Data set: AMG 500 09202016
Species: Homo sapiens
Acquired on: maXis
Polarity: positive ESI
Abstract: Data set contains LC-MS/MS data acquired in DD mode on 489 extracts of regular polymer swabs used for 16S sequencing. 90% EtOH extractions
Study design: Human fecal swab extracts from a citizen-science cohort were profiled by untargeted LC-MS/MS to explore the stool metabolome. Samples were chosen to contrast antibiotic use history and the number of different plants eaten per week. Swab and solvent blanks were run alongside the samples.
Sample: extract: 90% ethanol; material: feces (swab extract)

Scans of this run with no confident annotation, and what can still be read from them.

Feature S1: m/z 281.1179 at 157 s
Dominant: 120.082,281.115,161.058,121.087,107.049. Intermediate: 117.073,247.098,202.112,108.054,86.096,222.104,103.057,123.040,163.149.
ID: By mass alone: 86.096 C5H12N+. No confident formula. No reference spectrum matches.

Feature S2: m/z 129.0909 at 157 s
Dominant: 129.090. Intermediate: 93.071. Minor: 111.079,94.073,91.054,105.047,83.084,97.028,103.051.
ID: Tentative composition C7H13O2+. The call may need more than this one scan.

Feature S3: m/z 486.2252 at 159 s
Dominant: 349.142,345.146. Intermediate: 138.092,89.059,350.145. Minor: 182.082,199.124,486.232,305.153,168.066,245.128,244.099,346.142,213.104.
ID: By mass alone: 138.092 C8H12NO+, 89.059 C4H9O2+. Ranked ion formulas (unconfirmed): C23H37NO8P+, score 0.26. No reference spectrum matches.

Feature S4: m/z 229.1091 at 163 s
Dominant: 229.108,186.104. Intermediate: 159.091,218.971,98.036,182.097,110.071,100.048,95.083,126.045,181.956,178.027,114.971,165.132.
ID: Neutral losses: HNCO to 186.104. No confident formula. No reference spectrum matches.

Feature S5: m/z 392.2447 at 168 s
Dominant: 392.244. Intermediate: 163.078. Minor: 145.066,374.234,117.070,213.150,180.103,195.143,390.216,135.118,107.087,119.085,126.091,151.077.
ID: Tentative composition C22H34NO5+. Estimated probability 0.57.
Peak formulas, by exact mass: 392.244 precursor; 374.234 C22H32NO4+ loss of H2O; 213.150 C12H21O3+; 180.103 C10H14NO2+; 151.077 C9H11O2+; 145.066 C10H9O+; 135.118 C10H15+; 126.091 C7H12NO+; 119.085 C9H11+; 117.070 C9H9+; 107.087 C8H11+

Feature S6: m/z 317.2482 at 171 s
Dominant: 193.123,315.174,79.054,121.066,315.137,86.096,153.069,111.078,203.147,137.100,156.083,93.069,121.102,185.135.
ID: By mass alone: 121.102 C9H13+, 121.066 C8H9O+, 86.096 C5H12N+. No confident formula. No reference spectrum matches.

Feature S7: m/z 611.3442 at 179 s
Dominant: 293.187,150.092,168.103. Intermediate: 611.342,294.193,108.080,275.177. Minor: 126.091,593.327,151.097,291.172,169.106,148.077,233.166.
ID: Ion C33H47N4O7+, likely [M+H]+ of C33H46N4O7; structure open. Estimated probability 0.81.
Peak formulas, by exact mass: 611.342 precursor; 293.187 C16H25N2O3+; 275.177 C16H23N2O2+; 233.166 C14H21N2O+; 168.103 C9H14NO2+; 150.092 C9H12NO+; 148.077 C9H10NO+; 126.091 C7H12NO+; 108.080 C7H10N+

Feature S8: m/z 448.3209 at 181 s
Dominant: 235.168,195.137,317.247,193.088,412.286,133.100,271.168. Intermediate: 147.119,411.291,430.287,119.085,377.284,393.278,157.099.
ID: No confident formula. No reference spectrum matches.

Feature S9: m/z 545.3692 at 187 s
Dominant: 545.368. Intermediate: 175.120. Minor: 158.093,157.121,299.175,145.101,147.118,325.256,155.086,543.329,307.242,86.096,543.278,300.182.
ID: By mass alone: 155.086 C12H11+, 145.101 C11H13+, 86.096 C5H12N+. Ranked ion formulas (unconfirmed): C30H49N4O5+, score 0.47. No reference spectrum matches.

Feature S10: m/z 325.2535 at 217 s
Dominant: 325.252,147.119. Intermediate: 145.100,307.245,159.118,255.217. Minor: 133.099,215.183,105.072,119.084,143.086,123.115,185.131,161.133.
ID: Tentative composition C23H33O+. Possibly formed in the source.

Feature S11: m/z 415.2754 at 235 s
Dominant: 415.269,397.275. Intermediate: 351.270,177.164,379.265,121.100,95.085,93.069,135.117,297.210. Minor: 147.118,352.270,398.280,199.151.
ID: By mass alone: 135.117 C10H15+. No confident formula. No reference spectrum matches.

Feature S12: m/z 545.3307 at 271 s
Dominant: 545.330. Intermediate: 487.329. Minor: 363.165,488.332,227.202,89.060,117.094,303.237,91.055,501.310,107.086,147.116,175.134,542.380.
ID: By mass alone: 107.086 C8H11+, 91.055 C7H7+, 89.060 C4H9O2+. No confident formula. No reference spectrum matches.

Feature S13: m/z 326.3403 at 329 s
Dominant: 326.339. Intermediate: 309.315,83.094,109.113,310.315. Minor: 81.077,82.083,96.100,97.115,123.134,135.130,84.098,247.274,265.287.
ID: Neutral losses: NH3 to 309.315. No confident formula. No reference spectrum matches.

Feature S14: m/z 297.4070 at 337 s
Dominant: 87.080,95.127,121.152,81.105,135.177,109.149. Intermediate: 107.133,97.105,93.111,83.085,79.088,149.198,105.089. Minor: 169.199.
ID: By mass alone: 83.085 C6H11+. No confident formula. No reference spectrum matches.

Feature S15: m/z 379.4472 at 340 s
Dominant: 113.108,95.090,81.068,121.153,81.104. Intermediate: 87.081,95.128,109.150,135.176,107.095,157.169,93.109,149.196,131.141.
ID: By mass alone: 157.169 C9H21N2+, 113.108 C6H13N2+. No confident formula. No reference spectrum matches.

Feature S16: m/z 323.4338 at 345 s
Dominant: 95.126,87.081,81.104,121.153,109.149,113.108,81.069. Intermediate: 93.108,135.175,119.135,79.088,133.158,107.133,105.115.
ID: By mass alone: 113.108 C6H13N2+, 105.115 C3H13N4+, 87.081 C5H11O+. No confident formula. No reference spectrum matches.

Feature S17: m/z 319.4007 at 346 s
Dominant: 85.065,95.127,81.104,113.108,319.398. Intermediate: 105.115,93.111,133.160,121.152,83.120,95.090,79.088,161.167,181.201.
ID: By mass alone: 113.108 C6H13N2+, 105.115 C3H13N4+. No confident formula. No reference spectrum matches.

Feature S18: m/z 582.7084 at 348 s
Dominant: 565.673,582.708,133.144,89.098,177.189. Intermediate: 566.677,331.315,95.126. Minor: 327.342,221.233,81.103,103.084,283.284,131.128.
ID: By mass alone: 133.144 C5H17N4+, 89.098 C5H13O+. No confident formula. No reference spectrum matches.

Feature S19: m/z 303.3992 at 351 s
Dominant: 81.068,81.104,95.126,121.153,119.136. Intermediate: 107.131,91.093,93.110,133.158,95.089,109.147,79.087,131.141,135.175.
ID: No confident formula. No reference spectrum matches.

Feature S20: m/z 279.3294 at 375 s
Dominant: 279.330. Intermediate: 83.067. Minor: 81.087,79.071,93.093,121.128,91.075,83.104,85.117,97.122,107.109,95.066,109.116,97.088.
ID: No confident formula. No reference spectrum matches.

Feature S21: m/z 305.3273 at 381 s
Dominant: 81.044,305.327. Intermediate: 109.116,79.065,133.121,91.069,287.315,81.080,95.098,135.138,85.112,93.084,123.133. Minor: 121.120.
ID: Neutral losses: H2O to 287.315. No confident formula. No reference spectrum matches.

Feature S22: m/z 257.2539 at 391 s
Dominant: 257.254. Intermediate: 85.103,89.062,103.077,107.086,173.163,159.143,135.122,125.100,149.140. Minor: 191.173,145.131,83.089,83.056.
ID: No confident formula. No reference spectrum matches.

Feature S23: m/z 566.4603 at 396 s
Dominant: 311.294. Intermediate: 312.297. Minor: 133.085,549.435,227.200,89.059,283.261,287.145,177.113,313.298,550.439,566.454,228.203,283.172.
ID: [M+NH4]+ of C30H60O8; probably CCCCCCCCCCCCCCCCCC(=O)OCCOCCOCCOCCOCCOCCO or a near isomer. Estimated probability 0.72.
Ranked candidates for C30H60O8 [M+NH4]+: CCCCCCCCCCCCCCCCCC(=O)OCCOCCOCCOCCOCCOCCO, p=72%; not listed, p=28%
Peak formulas, by exact mass: 549.435 C30H61O8+ loss of NH3; 311.294 C20H39O2+; 227.200 C14H27O2+

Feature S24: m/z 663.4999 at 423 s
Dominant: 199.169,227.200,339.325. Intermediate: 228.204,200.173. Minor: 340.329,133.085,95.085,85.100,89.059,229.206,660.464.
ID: Tentative composition C36H71O10+. This ion alone may not settle the call. Estimated probability 0.57.
Peak formulas, by exact mass: 339.325 C22H43O2+; 227.200 C14H27O2+; 199.169 C12H23O2+

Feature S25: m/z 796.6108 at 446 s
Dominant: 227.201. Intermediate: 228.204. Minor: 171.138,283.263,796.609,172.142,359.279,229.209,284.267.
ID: Tentatively CCCCCCCCCCCC(=O)OCCOCCOCCOCCOCCOCCOCCOCCOCCOC(=O)CCCCCCCCCCC or a related isomer (C42H82O12, [M+NH4]+). Estimated probability 0.57.
Ranked candidates for C42H82O12 [M+NH4]+: CCCCCCCCCCCC(=O)OCCOCCOCCOCCOCCOCCOCCOCCOCCOC(=O)CCCCCCCCCCC, p=57%; CCCCCCCCCCCCCC(=O)OCCOCCOCCOCCOCCOCCOCCOCCOCCOC(=O)CCCCCCCCC (in silico), p=3%; not listed, p=40%
Peak formulas, by exact mass: 796.609 precursor; 283.263 C18H35O2+; 227.201 C14H27O2+; 171.138 C10H19O2+

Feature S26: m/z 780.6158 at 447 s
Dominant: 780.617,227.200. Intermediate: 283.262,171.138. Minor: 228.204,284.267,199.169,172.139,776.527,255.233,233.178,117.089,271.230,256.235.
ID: Tentative composition C42H86NO11+. Estimated probability 0.57.
Ranked candidates for C42H82O11 [M+NH4]+: CCCCCCCCCCCCCC(=O)OCCOCCOCCOCCOCCOCCOCCOCCOC(=O)CCCCCCCCCCC (in silico), p=14%; not listed, p=86%
Peak formulas, by exact mass: 780.617 precursor; 283.262 C18H35O2+; 227.200 C14H27O2+; 199.169 C12H23O2+; 171.138 C10H19O2+

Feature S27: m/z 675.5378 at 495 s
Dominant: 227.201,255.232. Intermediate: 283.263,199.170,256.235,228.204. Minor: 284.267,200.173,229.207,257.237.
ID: Tentative composition C38H75O9+. This ion alone may not settle the call. Estimated probability 0.79.
Peak formulas, by exact mass: 283.263 C18H35O2+; 255.232 C16H31O2+; 227.201 C14H27O2+; 199.170 C12H23O2+

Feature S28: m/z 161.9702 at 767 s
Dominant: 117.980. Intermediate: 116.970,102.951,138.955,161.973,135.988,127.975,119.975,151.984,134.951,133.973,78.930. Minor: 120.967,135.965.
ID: Likely inorganic or metal-containing ion. Estimated probability 0.80.
